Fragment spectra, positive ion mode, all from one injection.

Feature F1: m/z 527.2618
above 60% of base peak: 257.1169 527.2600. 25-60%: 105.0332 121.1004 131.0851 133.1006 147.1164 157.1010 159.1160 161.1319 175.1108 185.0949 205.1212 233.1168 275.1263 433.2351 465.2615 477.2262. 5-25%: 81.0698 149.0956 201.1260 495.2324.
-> By mass alone: 161.1319 C12H17+, 159.1160 C12H15+, 157.1010 C12H13+, 149.0956 C10H13O+, 147.1164 C11H15+, 133.1006 C10H13+, 131.0851 C10H11+, 121.1004 C9H13+, 81.0698 C6H9+. Formula: undetermined. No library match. It comes off at 9.9 min.

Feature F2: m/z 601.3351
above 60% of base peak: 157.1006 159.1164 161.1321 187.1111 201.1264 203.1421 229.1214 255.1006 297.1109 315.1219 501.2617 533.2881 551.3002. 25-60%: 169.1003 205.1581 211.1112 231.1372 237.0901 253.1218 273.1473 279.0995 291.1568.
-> By mass alone: 169.1003 C13H13+, 161.1321 C12H17+, 159.1164 C12H15+, 157.1006 C12H13+. Formula: undetermined. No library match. It comes off at 9.9 min.

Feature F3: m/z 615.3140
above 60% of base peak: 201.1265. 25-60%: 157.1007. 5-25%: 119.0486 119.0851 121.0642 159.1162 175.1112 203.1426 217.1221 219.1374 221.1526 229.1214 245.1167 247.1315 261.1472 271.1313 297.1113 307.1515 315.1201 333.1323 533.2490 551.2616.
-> By mass alone: 159.1162 C12H15+, 157.1007 C12H13+, 121.0642 C8H9O+, 119.0851 C9H11+. Formula: undetermined. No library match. It comes off at 9.9 min.

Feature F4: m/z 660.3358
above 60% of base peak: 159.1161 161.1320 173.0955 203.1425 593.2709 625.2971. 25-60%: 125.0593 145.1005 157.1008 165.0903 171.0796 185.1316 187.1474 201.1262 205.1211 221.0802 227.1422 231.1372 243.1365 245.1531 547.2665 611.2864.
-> By mass alone: 161.1320 C12H17+, 159.1161 C12H15+, 157.1008 C12H13+, 145.1005 C11H13+, 125.0593 C7H9O2+. Formula: undetermined. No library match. It comes off at 9.9 min.

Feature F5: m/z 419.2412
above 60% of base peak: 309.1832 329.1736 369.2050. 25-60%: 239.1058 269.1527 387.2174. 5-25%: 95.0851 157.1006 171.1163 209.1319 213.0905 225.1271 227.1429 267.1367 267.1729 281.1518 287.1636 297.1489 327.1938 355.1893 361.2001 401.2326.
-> By mass alone: 171.1163 C13H15+, 157.1006 C12H13+, 95.0851 C7H11+. Formula: undetermined. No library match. It comes off at 9.8 min.

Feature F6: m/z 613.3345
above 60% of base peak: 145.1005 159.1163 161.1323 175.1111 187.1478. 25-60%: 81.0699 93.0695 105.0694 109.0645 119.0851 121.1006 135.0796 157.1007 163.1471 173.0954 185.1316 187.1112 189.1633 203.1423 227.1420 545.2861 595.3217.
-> By mass alone: 163.1471 C12H19+, 161.1323 C12H17+, 159.1163 C12H15+, 157.1007 C12H13+, 145.1005 C11H13+, 121.1006 C9H13+, 119.0851 C9H11+, 109.0645 C7H9O+, 105.0694 C8H9+, 93.0695 C7H9+, 81.0699 C6H9+. Formula: undetermined. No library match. It comes off at 9.9 min.

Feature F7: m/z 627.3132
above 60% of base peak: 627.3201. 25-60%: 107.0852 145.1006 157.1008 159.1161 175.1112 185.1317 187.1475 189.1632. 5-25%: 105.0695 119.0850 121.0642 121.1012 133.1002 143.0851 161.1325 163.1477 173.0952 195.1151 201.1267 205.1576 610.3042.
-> By mass alone: 163.1477 C12H19+, 161.1325 C12H17+, 159.1161 C12H15+, 157.1008 C12H13+, 145.1006 C11H13+, 143.0851 C11H11+, 133.1002 C10H13+, 121.1012 C9H13+, 121.0642 C8H9O+, 119.0850 C9H11+, 107.0852 C8H11+, 105.0695 C8H9+. Formula: undetermined. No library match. It comes off at 9.7 min.

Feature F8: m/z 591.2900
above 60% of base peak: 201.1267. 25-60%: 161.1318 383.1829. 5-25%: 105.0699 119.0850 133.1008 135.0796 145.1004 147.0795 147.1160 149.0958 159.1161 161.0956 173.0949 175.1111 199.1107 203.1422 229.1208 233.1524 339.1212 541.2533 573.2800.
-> By mass alone: 161.1318 C12H17+, 159.1161 C12H15+, 149.0958 C10H13O+, 147.1160 C11H15+, 145.1004 C11H13+, 135.0796 C9H11O+, 133.1008 C10H13+, 119.0850 C9H11+, 105.0699 C8H9+. Formula: undetermined. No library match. It comes off at 9.7 min.

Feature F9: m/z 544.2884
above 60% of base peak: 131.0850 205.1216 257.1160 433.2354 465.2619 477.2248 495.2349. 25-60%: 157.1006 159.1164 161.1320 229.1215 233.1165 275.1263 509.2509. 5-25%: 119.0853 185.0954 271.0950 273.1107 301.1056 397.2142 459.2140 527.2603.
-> By mass alone: 161.1320 C12H17+, 159.1164 C12H15+, 157.1006 C12H13+, 131.0850 C10H11+, 119.0853 C9H11+. Formula: undetermined. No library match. It comes off at 9.9 min.

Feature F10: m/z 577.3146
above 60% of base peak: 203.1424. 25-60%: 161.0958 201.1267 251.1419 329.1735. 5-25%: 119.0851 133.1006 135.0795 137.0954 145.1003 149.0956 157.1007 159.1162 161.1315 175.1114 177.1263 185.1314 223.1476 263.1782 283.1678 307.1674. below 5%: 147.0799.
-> By mass alone: 161.1315 C12H17+, 159.1162 C12H15+, 157.1007 C12H13+, 149.0956 C10H13O+, 145.1003 C11H13+, 137.0954 C9H13O+, 133.1006 C10H13+, 119.0851 C9H11+. Formula: undetermined. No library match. It comes off at 9.7 min.

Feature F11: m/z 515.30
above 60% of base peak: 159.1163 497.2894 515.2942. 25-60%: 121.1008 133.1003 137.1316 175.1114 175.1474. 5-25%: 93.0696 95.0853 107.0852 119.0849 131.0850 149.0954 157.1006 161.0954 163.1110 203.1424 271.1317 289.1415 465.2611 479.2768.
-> By mass alone: 163.1110 C11H15O+, 159.1163 C12H15+, 157.1006 C12H13+, 149.0954 C10H13O+, 137.1316 C10H17+, 133.1003 C10H13+, 131.0850 C10H11+, 121.1008 C9H13+, 119.0849 C9H11+, 107.0852 C8H11+, 95.0853 C7H11+, 93.0696 C7H9+. Formula: undetermined. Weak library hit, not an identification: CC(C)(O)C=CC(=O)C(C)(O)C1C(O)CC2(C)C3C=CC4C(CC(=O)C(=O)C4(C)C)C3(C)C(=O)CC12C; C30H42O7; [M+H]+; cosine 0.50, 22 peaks. It comes off at 9.6 min.

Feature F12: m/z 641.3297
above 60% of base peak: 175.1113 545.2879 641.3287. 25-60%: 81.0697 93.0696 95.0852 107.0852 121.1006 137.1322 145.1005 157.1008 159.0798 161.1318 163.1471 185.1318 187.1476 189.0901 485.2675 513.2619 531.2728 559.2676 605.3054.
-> By mass alone: 163.1471 C12H19+, 161.1318 C12H17+, 157.1008 C12H13+, 145.1005 C11H13+, 137.1322 C10H17+, 121.1006 C9H13+, 107.0852 C8H11+, 95.0852 C7H11+, 93.0696 C7H9+, 81.0697 C6H9+. Formula: undetermined. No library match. It comes off at 9.8 min.

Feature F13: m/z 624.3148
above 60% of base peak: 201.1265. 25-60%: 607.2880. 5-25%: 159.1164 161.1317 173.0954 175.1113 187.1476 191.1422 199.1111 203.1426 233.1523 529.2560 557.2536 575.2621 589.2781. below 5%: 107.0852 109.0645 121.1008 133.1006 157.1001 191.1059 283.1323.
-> By mass alone: 161.1317 C12H17+, 159.1164 C12H15+. Formula: undetermined. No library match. It comes off at 9.8 min.

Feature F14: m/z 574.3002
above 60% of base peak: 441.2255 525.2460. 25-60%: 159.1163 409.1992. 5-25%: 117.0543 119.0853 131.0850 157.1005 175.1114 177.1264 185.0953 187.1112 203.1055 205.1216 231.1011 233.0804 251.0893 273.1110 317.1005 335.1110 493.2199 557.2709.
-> By mass alone: 159.1163 C12H15+, 157.1005 C12H13+, 131.0850 C10H11+, 119.0853 C9H11+, 117.0543 C5H9O3+. Formula: undetermined. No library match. It comes off at 9.8 min.

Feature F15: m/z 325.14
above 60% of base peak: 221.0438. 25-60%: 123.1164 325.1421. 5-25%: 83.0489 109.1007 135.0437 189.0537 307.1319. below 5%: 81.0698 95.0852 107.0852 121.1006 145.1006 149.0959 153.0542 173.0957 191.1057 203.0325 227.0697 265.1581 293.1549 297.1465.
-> By mass alone: 123.1164 C9H15+, 109.1007 C8H13+, 83.0489 C5H7O+. Formula: undetermined. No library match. It comes off at 9.6 min.

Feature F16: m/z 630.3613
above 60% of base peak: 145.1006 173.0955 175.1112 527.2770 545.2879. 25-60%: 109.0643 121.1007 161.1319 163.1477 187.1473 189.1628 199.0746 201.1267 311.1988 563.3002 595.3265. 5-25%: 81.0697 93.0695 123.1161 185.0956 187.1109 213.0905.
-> By mass alone: 163.1477 C12H19+, 161.1319 C12H17+, 145.1006 C11H13+, 123.1161 C9H15+, 121.1007 C9H13+, 109.0643 C7H9O+, 93.0695 C7H9+, 81.0697 C6H9+. Formula: undetermined. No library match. It comes off at 9.8 min.

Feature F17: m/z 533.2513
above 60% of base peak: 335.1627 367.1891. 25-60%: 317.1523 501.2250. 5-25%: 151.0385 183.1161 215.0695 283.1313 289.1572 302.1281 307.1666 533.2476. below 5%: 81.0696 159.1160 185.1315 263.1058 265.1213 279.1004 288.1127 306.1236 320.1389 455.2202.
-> Formula: undetermined. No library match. It comes off at 9.7 min.

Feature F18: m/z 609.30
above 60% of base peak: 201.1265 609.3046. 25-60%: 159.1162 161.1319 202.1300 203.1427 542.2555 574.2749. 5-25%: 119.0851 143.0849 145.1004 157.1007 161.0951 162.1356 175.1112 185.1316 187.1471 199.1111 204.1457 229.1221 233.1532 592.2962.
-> By mass alone: 161.1319 C12H17+, 159.1162 C12H15+, 157.1007 C12H13+, 145.1004 C11H13+, 143.0849 C11H11+, 119.0851 C9H11+. Formula: undetermined. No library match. It comes off at 9.7 min.

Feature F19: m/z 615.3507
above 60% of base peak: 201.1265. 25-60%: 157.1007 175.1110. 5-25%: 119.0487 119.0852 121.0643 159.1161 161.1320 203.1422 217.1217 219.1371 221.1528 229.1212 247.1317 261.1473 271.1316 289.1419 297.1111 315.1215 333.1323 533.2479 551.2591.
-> By mass alone: 161.1320 C12H17+, 159.1161 C12H15+, 157.1007 C12H13+, 121.0643 C8H9O+, 119.0852 C9H11+. Formula: undetermined. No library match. It comes off at 9.9 min.

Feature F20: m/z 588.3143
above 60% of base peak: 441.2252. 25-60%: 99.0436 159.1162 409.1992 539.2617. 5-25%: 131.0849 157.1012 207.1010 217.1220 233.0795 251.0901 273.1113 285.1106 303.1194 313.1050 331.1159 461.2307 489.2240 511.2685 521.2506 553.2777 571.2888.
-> By mass alone: 159.1162 C12H15+, 157.1012 C12H13+, 131.0849 C10H11+, 99.0436 C5H7O2+. Formula: undetermined. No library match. It comes off at 9.9 min.

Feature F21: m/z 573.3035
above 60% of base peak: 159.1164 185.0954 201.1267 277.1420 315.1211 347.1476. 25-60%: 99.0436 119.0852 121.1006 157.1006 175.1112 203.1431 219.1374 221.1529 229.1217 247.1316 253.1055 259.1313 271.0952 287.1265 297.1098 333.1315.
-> By mass alone: 159.1164 C12H15+, 157.1006 C12H13+, 121.1006 C9H13+, 119.0852 C9H11+, 99.0436 C5H7O2+. Formula: undetermined. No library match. It comes off at 9.8 min.

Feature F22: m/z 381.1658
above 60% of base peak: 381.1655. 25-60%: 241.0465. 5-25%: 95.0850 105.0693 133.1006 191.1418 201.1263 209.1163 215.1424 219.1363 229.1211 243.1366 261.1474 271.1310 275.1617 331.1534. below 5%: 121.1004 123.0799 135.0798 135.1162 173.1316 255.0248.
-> By mass alone: 173.1316 C13H17+, 135.1162 C10H15+, 135.0798 C9H11O+, 133.1006 C10H13+, 123.0799 C8H11O+, 121.1004 C9H13+, 105.0693 C8H9+, 95.0850 C7H11+. Formula: undetermined. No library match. It comes off at 9.6 min.

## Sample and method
Source given for the study: environmental samples
MS platform: Q Exactive
Method: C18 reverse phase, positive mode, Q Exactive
Material: soil dissolved organic matter
Extract: solid phase extraction (PPL), methanol
Setting: Amazon rain-forest soil
Data set: Soil DOM
Repository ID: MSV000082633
